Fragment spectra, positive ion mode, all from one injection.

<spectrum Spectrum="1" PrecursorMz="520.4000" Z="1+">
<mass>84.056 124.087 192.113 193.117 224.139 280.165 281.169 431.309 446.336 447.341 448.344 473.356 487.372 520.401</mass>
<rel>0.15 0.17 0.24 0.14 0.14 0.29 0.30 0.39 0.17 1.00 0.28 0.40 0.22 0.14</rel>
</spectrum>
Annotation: Low-mass fragments fit 124.087 C6H10N3+. It comes off at 378 s.

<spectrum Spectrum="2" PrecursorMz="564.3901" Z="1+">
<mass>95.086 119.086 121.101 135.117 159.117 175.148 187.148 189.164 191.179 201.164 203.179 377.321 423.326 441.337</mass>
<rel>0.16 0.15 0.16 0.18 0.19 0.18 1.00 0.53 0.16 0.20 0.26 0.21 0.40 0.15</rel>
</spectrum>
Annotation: Low-mass fragments fit 159.117 C12H15+, 119.086 C9H11+, 95.086 C7H11+. It comes off at 397 s.

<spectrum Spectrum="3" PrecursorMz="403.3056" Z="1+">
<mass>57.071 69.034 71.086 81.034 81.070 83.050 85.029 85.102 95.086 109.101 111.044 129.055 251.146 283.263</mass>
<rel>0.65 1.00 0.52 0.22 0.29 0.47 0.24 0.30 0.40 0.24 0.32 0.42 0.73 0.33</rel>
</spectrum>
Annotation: Low-mass fragments fit 129.055 C6H9O3+, 111.044 C6H7O2+, 109.101 C8H13+, 95.086 C7H11+, 85.102 C6H13+, 85.029 C4H5O2+, 83.050 C5H7O+, 81.070 C6H9+, 81.034 C5H5O+, 71.086 C5H11+, 69.034 C4H5O+, 57.071 C4H9+. It comes off at 400 s.

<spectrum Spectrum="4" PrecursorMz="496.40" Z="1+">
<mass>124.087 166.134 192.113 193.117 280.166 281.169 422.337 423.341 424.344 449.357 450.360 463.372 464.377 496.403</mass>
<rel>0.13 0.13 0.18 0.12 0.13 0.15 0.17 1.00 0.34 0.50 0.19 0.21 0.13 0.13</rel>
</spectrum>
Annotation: Low-mass fragments fit 166.134 C9H16N3+, 124.087 C6H10N3+. It comes off at 395 s.

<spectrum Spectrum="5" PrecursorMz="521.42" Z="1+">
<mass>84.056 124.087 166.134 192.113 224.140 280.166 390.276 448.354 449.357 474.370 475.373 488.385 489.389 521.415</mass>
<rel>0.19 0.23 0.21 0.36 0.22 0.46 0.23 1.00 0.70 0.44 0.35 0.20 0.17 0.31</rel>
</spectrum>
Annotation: Low-mass fragments fit 166.134 C9H16N3+, 124.087 C6H10N3+. It comes off at 398 s.

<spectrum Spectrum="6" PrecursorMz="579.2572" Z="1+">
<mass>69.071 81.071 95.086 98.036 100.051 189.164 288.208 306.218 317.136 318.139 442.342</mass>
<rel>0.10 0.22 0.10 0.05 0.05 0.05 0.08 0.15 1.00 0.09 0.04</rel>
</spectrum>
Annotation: Low-mass fragments fit 100.051 C3H6N3O+, 95.086 C7H11+, 81.071 C6H9+, 69.071 C5H9+. It comes off at 401 s.

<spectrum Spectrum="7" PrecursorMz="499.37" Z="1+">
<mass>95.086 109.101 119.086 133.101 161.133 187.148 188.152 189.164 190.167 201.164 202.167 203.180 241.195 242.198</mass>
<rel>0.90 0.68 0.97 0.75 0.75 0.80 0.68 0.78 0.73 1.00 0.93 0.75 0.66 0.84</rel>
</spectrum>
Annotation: Low-mass fragments fit 161.133 C12H17+, 119.086 C9H11+, 109.101 C8H13+, 95.086 C7H11+. It comes off at 404 s.

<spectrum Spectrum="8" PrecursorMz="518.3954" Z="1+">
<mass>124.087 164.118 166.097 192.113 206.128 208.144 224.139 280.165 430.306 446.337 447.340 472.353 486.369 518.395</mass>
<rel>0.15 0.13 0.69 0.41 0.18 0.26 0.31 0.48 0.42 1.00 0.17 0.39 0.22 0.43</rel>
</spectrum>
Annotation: Low-mass fragments fit 166.097 C8H12N3O+, 164.118 C9H14N3+, 124.087 C6H10N3+. It comes off at 384 s.

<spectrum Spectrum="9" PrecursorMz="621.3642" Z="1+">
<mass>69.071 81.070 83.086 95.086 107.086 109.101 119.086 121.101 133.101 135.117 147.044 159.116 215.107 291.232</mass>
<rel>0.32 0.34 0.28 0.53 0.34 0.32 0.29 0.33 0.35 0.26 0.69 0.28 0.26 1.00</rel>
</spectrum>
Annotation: Low-mass fragments fit 159.116 C12H15+, 119.086 C9H11+, 109.101 C8H13+, 107.086 C8H11+, 95.086 C7H11+, 83.086 C6H11+, 81.070 C6H9+, 69.071 C5H9+. It comes off at 393 s.

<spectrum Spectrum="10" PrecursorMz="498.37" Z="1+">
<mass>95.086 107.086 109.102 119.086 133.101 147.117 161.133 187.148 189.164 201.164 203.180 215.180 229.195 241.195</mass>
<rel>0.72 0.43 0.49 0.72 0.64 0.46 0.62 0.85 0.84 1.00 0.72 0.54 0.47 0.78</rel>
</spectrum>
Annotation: Low-mass fragments fit 161.133 C12H17+, 147.117 C11H15+, 119.086 C9H11+, 109.102 C8H13+, 107.086 C8H11+, 95.086 C7H11+. It comes off at 403 s.

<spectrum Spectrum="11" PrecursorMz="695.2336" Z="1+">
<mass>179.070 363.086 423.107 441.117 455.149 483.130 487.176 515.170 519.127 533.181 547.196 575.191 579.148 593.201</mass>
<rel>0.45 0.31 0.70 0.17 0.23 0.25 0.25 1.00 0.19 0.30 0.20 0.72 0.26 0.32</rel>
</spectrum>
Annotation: Not annotated. It comes off at 379 s.

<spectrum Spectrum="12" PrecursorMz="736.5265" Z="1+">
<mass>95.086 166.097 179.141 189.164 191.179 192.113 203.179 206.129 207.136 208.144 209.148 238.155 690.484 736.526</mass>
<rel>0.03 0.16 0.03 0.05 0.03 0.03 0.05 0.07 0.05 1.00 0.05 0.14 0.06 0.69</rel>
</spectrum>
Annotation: Low-mass fragments fit 166.097 C8H12N3O+. It comes off at 390 s.

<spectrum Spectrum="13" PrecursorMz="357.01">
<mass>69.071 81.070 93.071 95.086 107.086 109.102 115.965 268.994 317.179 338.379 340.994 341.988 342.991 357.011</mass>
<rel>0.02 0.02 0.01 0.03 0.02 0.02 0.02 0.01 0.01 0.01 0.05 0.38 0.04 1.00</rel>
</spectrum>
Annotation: Low-mass fragments fit 109.102 C8H13+, 95.086 C7H11+, 81.070 C6H9+. It comes off at 415 s.

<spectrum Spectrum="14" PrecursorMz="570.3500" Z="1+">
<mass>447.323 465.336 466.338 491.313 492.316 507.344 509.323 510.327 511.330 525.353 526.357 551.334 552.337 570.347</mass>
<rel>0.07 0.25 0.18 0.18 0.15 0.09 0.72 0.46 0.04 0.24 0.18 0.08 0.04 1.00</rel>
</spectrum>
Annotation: Ion formula probably C32H50NaO7+. The selected precursor is its M+1 isotope peak. Estimated probability 0.70. It comes off at 388 s.

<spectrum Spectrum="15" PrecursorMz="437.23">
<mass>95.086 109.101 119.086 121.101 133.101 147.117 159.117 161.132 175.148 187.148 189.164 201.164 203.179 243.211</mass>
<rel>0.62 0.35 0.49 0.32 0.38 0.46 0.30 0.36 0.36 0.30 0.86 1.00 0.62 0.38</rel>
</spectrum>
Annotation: Low-mass fragments fit 161.132 C12H17+, 159.117 C12H15+, 147.117 C11H15+, 119.086 C9H11+, 109.101 C8H13+, 95.086 C7H11+. It comes off at 405 s.

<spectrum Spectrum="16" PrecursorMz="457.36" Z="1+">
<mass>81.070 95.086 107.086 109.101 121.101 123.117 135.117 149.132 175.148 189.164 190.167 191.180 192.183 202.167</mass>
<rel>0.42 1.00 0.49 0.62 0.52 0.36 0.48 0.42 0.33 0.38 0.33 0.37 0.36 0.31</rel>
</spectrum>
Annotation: Low-mass fragments fit 149.132 C11H17+, 123.117 C9H15+, 109.101 C8H13+, 107.086 C8H11+, 95.086 C7H11+, 81.070 C6H9+. It comes off at 404 s.

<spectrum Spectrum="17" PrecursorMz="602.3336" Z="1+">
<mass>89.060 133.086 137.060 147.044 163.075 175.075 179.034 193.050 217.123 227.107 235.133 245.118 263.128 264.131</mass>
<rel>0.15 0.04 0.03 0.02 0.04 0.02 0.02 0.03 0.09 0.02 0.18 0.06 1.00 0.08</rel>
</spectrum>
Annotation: Low-mass fragments fit 89.060 C4H9O2+. Commonly read as 89.060 (polyethylene glycol unit), though other structures fit. It comes off at 398 s.

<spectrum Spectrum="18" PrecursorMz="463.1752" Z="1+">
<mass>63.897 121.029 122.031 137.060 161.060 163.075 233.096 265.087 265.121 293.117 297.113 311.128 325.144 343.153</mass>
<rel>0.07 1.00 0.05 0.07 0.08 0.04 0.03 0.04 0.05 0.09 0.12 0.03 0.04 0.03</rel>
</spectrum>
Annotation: No confident match or formula. It comes off at 387 s.

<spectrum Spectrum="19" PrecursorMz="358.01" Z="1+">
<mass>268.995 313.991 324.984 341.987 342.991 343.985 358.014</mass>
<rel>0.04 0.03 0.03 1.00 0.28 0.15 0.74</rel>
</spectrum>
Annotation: Likely inorganic or metal-containing ion. Estimated probability 0.80. It comes off at 412 s.

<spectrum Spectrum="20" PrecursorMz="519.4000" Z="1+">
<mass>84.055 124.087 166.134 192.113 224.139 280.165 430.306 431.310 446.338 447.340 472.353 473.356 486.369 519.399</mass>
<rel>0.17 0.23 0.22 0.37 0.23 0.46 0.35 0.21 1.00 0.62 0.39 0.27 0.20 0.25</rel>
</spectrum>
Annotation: Low-mass fragments fit 166.134 C9H16N3+, 124.087 C6H10N3+, 84.055 C3H6N3+. It comes off at 381 s.

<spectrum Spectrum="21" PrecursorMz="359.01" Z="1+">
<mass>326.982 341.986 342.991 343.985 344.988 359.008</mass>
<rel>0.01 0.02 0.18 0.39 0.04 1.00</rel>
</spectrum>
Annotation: Likely inorganic or metal-containing ion. Estimated probability 0.80. It comes off at 412 s.

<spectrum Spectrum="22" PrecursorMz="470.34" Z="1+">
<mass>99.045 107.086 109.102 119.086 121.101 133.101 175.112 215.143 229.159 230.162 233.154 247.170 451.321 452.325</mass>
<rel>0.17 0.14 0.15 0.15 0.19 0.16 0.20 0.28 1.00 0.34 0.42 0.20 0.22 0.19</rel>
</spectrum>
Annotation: Low-mass fragments fit 119.086 C9H11+, 109.102 C8H13+, 107.086 C8H11+, 99.045 C5H7O2+. It comes off at 408 s.

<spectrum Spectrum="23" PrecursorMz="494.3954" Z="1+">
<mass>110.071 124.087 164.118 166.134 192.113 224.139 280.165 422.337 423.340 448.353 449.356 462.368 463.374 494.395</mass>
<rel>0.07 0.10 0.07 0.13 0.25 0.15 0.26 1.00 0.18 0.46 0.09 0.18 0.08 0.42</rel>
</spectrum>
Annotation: Low-mass fragments fit 166.134 C9H16N3+, 164.118 C9H14N3+, 124.087 C6H10N3+, 110.071 C5H8N3+. It comes off at 390 s.

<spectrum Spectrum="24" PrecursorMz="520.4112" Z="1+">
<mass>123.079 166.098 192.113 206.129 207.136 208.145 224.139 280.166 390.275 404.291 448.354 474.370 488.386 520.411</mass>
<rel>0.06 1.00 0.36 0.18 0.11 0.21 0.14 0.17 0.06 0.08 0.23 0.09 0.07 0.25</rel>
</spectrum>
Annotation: Low-mass fragments fit 166.098 C8H12N3O+. It comes off at 404 s.

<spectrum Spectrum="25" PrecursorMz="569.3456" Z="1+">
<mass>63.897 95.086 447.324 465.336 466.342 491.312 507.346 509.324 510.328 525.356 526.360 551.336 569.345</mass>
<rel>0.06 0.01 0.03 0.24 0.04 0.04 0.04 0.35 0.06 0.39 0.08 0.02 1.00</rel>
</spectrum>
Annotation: No confident match or formula. It comes off at 396 s.

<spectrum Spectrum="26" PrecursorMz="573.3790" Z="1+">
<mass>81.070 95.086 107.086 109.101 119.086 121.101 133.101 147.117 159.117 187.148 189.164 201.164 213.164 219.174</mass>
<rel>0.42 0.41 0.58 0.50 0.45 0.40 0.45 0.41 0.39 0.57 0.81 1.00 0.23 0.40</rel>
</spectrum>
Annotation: Low-mass fragments fit 159.117 C12H15+, 147.117 C11H15+, 119.086 C9H11+, 109.101 C8H13+, 107.086 C8H11+, 95.086 C7H11+, 81.070 C6H9+. It comes off at 379 s.

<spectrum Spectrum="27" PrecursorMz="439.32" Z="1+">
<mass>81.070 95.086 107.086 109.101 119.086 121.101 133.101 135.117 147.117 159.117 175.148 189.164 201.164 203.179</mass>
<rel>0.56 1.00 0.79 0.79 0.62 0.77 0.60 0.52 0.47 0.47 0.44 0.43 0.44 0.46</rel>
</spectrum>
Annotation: Low-mass fragments fit 159.117 C12H15+, 147.117 C11H15+, 119.086 C9H11+, 109.101 C8H13+, 107.086 C8H11+, 95.086 C7H11+, 81.070 C6H9+. It comes off at 389 s.

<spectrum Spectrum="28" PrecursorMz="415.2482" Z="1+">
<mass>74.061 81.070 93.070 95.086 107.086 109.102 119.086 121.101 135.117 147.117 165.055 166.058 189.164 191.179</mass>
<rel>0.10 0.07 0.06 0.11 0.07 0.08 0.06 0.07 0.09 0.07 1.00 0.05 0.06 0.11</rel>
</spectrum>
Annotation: Low-mass fragments fit 147.117 C11H15+, 119.086 C9H11+, 109.102 C8H13+, 107.086 C8H11+, 95.086 C7H11+, 93.070 C7H9+, 81.070 C6H9+, 74.061 C3H8NO+. It comes off at 405 s.

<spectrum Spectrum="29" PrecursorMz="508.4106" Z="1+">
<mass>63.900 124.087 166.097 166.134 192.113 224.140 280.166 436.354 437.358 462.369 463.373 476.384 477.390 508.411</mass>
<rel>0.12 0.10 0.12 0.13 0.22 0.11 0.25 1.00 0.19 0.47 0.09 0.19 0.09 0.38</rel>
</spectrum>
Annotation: Low-mass fragments fit 166.134 C9H16N3+, 166.097 C8H12N3O+, 124.087 C6H10N3+. It comes off at 407 s.

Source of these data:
Organism or sample type: Euphorbiaceae
Instrument: Q-Exactive Plus
Preparation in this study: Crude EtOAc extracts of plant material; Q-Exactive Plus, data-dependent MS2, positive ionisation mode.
Setting: New Caledonia
Extract: ethyl acetate
Material: plant crude extract
Method: Q-Exactive Plus, ddMS2, positive mode
Title: New Caledonian Euphorbiaceae part1
Tags: euphorbiaceae, new-caledonia
